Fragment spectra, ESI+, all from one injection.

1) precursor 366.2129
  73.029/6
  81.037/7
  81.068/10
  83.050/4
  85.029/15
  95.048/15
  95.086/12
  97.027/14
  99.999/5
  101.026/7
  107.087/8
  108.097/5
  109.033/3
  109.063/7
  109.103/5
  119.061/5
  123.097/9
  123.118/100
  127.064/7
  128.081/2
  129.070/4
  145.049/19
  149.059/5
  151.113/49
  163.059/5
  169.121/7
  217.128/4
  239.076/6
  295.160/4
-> C16H32NO8+; most likely C16H28O8 as [M+NH4]+. No structure assigned. Retention time: 87 s.
Annotated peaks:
73.029 C3H5O2+
81.068 C6H9+
85.029 C4H5O2+
95.048 C6H7O+
95.086 C7H11+
97.027 C5H5O2+
107.087 C8H11+
109.063 C7H9O+
109.103 C8H13+
123.118 C9H15+
129.070 C10H9+
145.049 C6H9O4+
149.059 C9H9O2+
151.113 C10H15O+
163.059 C6H11O5+
169.121 C10H17O2+
239.076 C8H15O8+

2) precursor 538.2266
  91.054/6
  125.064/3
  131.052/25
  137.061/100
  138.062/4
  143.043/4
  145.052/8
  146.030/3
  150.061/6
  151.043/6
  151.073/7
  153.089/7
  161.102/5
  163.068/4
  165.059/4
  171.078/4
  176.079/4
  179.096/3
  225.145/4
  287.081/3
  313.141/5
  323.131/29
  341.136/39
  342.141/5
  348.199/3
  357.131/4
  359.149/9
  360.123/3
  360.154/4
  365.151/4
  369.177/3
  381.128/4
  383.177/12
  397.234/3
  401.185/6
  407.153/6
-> Tentative composition C26H36NO11+. Retention time: 143 s.
Annotated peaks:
91.054 C7H7+
137.061 C8H9O2+
153.089 C9H13O2+
171.078 C12H11O+
313.141 C19H21O4+
323.131 C13H23O9+
341.136 C20H21O5+
359.149 C20H23O6+

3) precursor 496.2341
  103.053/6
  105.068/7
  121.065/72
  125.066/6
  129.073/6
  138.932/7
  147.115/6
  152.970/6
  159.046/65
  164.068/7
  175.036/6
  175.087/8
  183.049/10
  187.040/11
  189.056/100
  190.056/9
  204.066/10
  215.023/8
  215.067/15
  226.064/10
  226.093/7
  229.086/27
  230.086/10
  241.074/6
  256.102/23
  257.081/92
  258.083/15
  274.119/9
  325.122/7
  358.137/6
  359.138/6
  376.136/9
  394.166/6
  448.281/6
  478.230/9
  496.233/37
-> Tentative composition C28H34NO7+. Retention time: 162 s.
Annotated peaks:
103.053 C8H7+
105.068 C8H9+
121.065 C8H9O+
147.115 C11H15+
159.046 C10H7O2+
183.049 C5H11O7+
187.040 C11H7O3+
189.056 C11H9O3+
204.066 C11H10NO3+
226.093 C7H16NO7+
229.086 C14H13O3+
257.081 C15H13O4+
376.136 C19H22NO7+
394.166 C23H24NO5+
496.233 C28H34NO7+ (precursor)

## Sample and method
Mass spectrometer: Maxis II HD Bruker q-TOF
Run type: standard
Material: 4,6-dihydroxy-2-(hydroxymethyl)-5-propan-2-ylcyclohex-2-en-1-one
Data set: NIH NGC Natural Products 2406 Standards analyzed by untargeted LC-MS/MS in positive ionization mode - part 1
Tags: Natural Products, NIH, Standards, Spectral libraries, Pure compounds
Accession: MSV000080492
